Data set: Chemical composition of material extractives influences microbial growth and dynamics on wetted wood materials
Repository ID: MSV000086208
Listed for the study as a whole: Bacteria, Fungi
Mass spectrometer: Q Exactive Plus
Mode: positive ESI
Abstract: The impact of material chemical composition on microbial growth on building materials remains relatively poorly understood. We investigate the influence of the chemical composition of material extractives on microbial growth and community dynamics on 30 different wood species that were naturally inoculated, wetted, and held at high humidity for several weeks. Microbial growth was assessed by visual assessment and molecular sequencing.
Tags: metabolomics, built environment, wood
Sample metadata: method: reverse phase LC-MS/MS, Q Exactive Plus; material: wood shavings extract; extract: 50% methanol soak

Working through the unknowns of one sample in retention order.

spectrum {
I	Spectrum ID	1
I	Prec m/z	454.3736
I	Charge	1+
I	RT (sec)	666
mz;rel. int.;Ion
57.0699;10;C4H9+
61.0533;6;
71.0854;9;C5H11+
85.1011;6;C6H13+
89.0596;100;C4H9O2+
98.9271;5;
133.0857;42;C6H13O3+
200.0796;7;
328.7511;7;
388.8213;7;
}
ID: Tentatively CCCCCCCCCCCOCCOCCOCCOCCOCCOCCO or a related isomer (C23H48O7, [M+NH4]+). Likely class: Organooxygen compounds. Confidence 0.63.
Structure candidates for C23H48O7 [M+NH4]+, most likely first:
CCCCCCCCCCCOCCOCCOCCOCCOCCOCCO, p=0.63
none of these, p=0.37

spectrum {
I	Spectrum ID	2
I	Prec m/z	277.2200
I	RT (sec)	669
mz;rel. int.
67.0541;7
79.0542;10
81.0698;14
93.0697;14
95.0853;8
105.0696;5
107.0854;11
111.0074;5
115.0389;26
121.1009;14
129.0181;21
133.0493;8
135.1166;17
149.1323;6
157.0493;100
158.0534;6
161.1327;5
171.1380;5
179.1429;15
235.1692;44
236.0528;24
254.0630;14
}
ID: Fragments with one fitting formula: 67.0541 C5H7+.

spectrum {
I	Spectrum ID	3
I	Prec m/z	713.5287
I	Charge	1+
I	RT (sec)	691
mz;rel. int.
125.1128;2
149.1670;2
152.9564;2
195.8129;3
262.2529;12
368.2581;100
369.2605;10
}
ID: Candidate ion formulas, none certain: C39H73N2O9+ (score 0.16, explains 73%).

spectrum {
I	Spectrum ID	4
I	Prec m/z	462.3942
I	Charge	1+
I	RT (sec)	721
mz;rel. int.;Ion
55.0543;36;C4H7+
57.0700;9;C4H9+
69.0699;23;C5H9+
79.0540;9;C6H7+
81.0697;31;C6H9+
83.0854;85;C6H11+
95.0856;12;C7H11+
97.1011;9;C7H13+
107.0855;33;C8H11+
137.1328;13;C10H17+
145.1015;21;C11H13+
147.1168;37;C11H15+
159.1169;23;C12H15+
161.1322;40;C12H17+
173.1320;10;C13H17+
209.1539;38;C13H21O2+
245.2263;12;C18H29+
253.1948;42;C19H25+
271.2048;100;
272.2089;10;
325.2515;29;
409.3456;23;C29H45O+ (loss of 2 H2O + NH3)
}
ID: Tentative composition C29H52NO3+. Likely class: Steroids and steroid derivatives. Confidence 0.85.
Structure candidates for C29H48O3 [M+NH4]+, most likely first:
24-hydroperoxy-24-vinylcholesterol, C=CC(CCC(C)C1CCC2C3CC=C4CC(O)CCC4(C)C3CCC12C)(OO)C(C)C, p=0.15
Blazein, COC1C=C2C3CCC(C(C)C=CC(C)C(C)C)C3(C)CCC2C2(C)CCC(O)CC12O, p=0.04
none of these, p=0.81

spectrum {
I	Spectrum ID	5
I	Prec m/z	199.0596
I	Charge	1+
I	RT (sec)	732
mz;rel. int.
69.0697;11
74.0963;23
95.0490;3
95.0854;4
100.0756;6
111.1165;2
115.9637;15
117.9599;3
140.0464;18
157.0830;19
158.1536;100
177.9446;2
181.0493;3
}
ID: C9H11O5+; most likely C9H10O5 as [M+H]+. No structure assigned. Much of the strong signal is not assigned to this ion.

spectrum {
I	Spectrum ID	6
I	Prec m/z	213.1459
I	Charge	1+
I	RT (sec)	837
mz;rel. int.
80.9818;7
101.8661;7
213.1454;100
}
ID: Ion formula C10H22NaO3+; adduct and structure open. This ion alone may not settle the call.

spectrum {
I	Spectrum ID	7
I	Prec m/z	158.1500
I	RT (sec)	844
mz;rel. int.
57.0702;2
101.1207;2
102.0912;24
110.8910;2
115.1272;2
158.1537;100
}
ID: No confident match or formula.

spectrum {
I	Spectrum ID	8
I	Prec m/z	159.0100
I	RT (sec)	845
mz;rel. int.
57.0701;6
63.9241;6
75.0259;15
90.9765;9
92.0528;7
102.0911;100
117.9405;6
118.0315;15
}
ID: No confident match or formula.

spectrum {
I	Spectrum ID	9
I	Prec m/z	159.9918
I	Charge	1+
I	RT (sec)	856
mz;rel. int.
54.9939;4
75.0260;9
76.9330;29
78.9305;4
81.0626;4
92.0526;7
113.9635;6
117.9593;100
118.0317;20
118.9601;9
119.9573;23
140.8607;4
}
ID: Likely inorganic or metal-containing ion. Confidence 0.65.

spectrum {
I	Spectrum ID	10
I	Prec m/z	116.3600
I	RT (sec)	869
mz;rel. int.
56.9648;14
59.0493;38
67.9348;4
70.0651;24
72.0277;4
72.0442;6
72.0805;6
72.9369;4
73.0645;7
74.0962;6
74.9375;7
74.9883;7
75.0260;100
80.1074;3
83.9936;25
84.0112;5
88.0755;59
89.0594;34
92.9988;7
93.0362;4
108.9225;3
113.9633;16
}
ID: No annotation.

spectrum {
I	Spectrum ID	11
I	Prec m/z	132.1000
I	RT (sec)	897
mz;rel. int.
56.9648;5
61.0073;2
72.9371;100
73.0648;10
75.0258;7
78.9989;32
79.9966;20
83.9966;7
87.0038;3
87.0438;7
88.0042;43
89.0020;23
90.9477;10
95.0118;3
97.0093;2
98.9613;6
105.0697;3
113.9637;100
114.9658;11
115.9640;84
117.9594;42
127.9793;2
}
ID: Fragments with one fitting formula: 87.0438 C4H7O2+, 73.0648 C4H9O+.

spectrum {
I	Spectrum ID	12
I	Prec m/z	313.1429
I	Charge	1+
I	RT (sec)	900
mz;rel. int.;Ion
84.9595;5;
91.0541;100;C7H7+
149.0231;51;C8H5O3+
174.8998;16;
202.8947;14;
230.8894;20;
248.9003;7;
}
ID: Tentatively Benzyl butyl phthalate, CCCCOC(=O)c1ccccc1C(=O)OCc1ccccc1 or a related isomer (C19H20O4, [M+H]+). Likely class: Benzene and substituted derivatives. Confidence 0.51.
Structure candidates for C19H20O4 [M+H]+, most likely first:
Benzyl butyl phthalate, CCCCOC(=O)c1ccccc1C(=O)OCc1ccccc1, p=0.51
none of these, p=0.49
